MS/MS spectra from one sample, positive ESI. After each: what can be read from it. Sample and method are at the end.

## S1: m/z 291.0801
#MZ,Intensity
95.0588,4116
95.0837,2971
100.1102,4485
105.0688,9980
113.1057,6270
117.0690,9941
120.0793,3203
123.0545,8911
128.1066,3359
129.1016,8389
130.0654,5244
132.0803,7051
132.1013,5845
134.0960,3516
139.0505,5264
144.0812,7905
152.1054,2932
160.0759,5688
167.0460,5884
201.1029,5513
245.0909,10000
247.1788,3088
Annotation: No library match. Formula: undetermined. Small ions: 134.0960 C9H12N+, 132.0803 C9H10N+, 117.0690 C9H9+, 105.0688 C8H9+. Eluted at 5.6 min.

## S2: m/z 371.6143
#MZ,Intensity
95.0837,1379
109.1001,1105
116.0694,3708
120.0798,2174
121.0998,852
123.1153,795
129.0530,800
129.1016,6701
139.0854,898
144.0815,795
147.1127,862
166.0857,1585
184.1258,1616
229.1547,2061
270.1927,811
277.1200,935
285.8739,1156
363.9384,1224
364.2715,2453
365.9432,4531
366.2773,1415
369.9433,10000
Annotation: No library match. Formula: undetermined. Small ions: 121.0998 C9H13+, 120.0798 C8H10N+, 116.0694 C5H10NO2+, 109.1001 C8H13+. Possible markers: 120.0798 (phenylalanine immonium). Eluted at 5.6 min.

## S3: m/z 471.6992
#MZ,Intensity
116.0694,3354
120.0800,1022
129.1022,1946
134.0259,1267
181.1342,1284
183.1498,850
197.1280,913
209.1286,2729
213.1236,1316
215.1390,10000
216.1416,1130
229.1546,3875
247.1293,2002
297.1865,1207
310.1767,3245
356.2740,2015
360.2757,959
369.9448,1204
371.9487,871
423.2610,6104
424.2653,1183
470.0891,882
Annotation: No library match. Formula: undetermined. Small ions: 120.0800 C8H10N+, 116.0694 C5H10NO2+. Eluted at 5.6 min.

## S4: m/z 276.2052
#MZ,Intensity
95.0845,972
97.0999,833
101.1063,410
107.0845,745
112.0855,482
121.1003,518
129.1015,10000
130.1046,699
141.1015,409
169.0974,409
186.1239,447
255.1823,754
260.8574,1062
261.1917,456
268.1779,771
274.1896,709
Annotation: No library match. Ranked ion formulas (unconfirmed): C16H26N3O+ (66% of fragment height). Small ions: 121.1003 C9H13+, 107.0845 C8H11+, 97.0999 C7H13+, 95.0845 C7H11+. Eluted at 5.8 min.

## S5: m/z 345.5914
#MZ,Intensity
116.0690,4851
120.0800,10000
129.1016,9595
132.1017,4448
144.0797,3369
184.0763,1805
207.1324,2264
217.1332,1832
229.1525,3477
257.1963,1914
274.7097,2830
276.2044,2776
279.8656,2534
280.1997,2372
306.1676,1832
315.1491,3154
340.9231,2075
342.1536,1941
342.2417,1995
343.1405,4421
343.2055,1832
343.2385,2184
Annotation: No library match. Formula: undetermined. Small ions: 144.0797 C10H10N+, 132.1017 C6H14NO2+, 120.0800 C8H10N+, 116.0690 C5H10NO2+. Possible markers: 120.0800 (phenylalanine immonium). Eluted at 5.8 min.

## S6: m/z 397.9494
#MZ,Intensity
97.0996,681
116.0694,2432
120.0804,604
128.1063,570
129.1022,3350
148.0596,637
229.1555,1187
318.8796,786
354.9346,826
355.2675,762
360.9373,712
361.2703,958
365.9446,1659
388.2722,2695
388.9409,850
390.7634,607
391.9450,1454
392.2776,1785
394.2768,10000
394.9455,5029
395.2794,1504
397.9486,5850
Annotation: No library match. Formula: undetermined. Small ions: 120.0804 C8H10N+, 116.0694 C5H10NO2+, 97.0996 C7H13+. Eluted at 5.9 min.

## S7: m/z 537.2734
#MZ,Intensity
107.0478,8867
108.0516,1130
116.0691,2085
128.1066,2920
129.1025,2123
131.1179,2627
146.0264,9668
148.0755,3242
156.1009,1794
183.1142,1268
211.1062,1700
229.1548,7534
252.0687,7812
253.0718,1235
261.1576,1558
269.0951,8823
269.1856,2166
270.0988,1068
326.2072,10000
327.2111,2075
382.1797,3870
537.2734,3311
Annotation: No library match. Formula: undetermined. Small ions: 131.1179 C6H15N2O+, 128.1066 C7H14NO+, 116.0691 C5H10NO2+. Eluted at 6.0 min.

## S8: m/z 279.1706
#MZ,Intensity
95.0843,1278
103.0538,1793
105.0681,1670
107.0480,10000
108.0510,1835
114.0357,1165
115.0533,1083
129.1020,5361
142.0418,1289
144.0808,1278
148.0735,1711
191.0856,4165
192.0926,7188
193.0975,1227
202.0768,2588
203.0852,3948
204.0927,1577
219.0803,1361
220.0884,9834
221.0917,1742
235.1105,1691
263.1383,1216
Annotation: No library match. Formula: undetermined. Small ions: 144.0808 C10H10N+, 115.0533 C9H7+, 103.0538 C8H7+, 95.0843 C7H11+. Eluted at 6.0 min.

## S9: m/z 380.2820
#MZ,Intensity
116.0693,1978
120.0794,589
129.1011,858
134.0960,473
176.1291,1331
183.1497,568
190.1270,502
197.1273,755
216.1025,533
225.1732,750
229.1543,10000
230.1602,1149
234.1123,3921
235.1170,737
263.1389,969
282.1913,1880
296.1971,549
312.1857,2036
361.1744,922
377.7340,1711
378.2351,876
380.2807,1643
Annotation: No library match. Formula: undetermined. Small ions: 120.0794 C8H10N+, 116.0693 C5H10NO2+. Eluted at 6.0 min.

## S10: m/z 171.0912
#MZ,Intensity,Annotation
103.0528,1375,C8H7+
111.0543,1465,
115.0533,10000,C9H7+
116.0561,1082,
117.0682,1166,C9H9+
118.0644,811,C8H8N+
127.0533,492,C10H7+
128.0489,844,C9H6N+
130.0642,1748,C9H8N+
142.0643,483,C10H8N+
143.0721,1439,C10H9N+•
144.0800,2629,C10H10N+
154.0644,1179,C11H8N+
155.0607,1178,
156.0673,2188,C10H8N2+•
169.0761,4529,
171.0914,9521,C11H11N2+ precursor
Annotation: Tentative composition C11H11N2+. This spectrum alone may not be enough to confirm it. Confidence 0.78. Eluted at 6.2 min.

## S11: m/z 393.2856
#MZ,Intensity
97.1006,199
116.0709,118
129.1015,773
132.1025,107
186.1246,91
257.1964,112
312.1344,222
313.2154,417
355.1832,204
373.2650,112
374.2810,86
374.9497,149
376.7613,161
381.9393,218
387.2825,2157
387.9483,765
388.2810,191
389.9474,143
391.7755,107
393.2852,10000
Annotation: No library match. Formula: undetermined. Small ions: 116.0709 C5H10NO2+, 97.1006 C7H13+. Eluted at 6.2 min.

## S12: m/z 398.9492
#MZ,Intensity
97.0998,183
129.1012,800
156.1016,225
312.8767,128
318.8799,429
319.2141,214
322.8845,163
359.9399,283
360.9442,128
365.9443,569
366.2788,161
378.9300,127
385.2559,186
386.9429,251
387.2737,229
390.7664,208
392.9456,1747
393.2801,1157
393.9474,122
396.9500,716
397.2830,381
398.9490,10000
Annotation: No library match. Formula: undetermined. Small ions: 156.1016 C8H14NO2+, 97.0998 C7H13+. Eluted at 6.2 min.

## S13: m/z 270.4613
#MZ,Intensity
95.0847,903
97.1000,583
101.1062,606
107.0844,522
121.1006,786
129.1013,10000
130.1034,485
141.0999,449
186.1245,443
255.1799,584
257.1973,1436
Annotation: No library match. Formula: undetermined. Eluted at 6.3 min.

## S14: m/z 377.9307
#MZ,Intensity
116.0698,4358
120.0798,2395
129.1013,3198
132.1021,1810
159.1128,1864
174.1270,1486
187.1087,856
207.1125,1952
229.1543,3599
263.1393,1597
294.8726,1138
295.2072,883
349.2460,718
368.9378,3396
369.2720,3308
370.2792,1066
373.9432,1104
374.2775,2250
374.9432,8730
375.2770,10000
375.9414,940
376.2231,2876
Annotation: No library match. Formula: undetermined. Small ions: 174.1270 C12H16N+, 132.1021 C6H14NO2+, 120.0798 C8H10N+, 116.0698 C5H10NO2+. Possible markers: 120.0798 (phenylalanine immonium). Eluted at 6.3 min.

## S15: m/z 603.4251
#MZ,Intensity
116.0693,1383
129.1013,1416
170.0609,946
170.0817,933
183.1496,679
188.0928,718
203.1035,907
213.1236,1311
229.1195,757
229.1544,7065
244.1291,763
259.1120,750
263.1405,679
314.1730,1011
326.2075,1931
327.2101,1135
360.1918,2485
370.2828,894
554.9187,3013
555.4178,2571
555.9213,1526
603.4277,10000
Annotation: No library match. Formula: undetermined. Precursor loses CH4S to 555.4178. Small ions: 116.0693 C5H10NO2+. Eluted at 6.3 min.

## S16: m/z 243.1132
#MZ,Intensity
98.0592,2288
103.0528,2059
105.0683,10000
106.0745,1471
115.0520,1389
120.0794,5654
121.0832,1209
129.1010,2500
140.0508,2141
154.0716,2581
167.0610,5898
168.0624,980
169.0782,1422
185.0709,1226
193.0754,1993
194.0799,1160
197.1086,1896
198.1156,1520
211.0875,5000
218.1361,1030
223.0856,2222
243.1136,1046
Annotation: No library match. Formula: undetermined. Small ions: 120.0794 C8H10N+. Possible markers: 120.0794 (phenylalanine immonium). Eluted at 6.4 min.

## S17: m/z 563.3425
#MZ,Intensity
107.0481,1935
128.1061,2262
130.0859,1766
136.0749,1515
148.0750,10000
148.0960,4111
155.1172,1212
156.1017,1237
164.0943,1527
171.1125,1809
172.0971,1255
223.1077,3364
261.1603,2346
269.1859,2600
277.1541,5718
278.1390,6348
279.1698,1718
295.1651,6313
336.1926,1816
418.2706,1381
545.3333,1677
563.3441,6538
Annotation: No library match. Formula: undetermined. Small ions: 156.1017 C8H14NO2+, 148.0960 C6H14NO3+, 130.0859 C6H12NO2+. Eluted at 6.4 min.

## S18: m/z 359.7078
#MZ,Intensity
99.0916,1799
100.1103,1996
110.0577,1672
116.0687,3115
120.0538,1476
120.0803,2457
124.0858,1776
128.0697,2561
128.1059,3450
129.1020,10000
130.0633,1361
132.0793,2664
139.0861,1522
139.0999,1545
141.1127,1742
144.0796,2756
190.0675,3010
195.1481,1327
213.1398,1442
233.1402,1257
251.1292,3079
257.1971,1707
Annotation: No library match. Formula: undetermined. Small ions: 144.0796 C10H10N+, 139.0861 C7H11N2O+, 132.0793 C9H10N+, 120.0803 C8H10N+, 116.0687 C5H10NO2+, 100.1103 C6H14N+, 99.0916 C5H11N2+. Possible markers: 120.0803 (phenylalanine immonium). Eluted at 6.4 min.

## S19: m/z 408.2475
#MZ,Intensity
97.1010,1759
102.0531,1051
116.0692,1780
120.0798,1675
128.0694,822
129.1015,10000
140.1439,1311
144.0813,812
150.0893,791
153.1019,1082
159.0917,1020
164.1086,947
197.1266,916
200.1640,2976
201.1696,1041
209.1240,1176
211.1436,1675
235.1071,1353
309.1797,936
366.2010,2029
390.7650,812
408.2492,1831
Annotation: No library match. Formula: undetermined. Small ions: 153.1019 C8H13N2O+, 120.0798 C8H10N+, 116.0692 C5H10NO2+, 97.1010 C7H13+. Possible markers: 120.0798 (phenylalanine immonium). Eluted at 6.5 min.

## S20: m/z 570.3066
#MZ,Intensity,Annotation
116.0695,957,C5H10NO2+
129.1016,9033,
130.1044,1010,
136.0746,2815,C8H10NO+
144.0800,5112,C10H10N+
161.1076,2632,
197.1290,668,
229.1340,706,
229.1556,3235,
245.1164,745,C15H17O3+
247.1442,5967,C14H19N2O2+
248.1477,672,
281.1009,623,C15H13N4O2+
324.1707,10000,
325.1732,1880,
392.1977,1113,C28H26NO+
410.2098,2078,C28H28NO2+
411.2097,608,
473.2769,988,C30H37N2O3+
567.9260,1398,
568.4268,1356,
570.3066,3867,C33H40N5O4+ precursor
Annotation: Tentative composition C33H40N5O4+. Confidence 0.52. Eluted at 6.5 min.

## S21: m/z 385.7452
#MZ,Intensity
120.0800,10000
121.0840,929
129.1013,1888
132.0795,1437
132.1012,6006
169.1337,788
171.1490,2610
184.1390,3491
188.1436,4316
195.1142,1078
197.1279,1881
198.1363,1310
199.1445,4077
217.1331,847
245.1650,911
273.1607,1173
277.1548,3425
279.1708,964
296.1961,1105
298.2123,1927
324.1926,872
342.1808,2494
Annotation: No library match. Formula: undetermined. Small ions: 171.1490 C9H19N2O+, 132.0795 C9H10N+, 120.0800 C8H10N+. Possible markers: 120.0800 (phenylalanine immonium). Eluted at 6.5 min.

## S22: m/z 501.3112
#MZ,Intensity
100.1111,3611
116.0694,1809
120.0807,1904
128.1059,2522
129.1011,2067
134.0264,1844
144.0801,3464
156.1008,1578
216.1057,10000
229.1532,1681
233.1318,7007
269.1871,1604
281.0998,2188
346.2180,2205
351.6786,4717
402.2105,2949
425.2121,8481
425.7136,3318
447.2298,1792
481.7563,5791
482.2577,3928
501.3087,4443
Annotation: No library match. Formula: undetermined. Small ions: 144.0801 C10H10N+, 120.0807 C8H10N+, 116.0694 C5H10NO2+, 100.1111 C6H14N+. Possible markers: 120.0807 (phenylalanine immonium). Eluted at 6.6 min.

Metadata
Organism or sample type: Photorhabdus or Xenorhabdus
Mass spectrometer: impact
Preparation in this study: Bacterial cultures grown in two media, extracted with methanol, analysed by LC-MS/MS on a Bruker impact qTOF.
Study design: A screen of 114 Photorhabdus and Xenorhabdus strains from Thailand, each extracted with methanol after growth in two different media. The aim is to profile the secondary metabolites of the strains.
Method: Bruker impact qTOF LC-MS/MS
Material: bacterial culture extract
Extract: methanol
Dataset: PhotoXeno Thai screen
Repository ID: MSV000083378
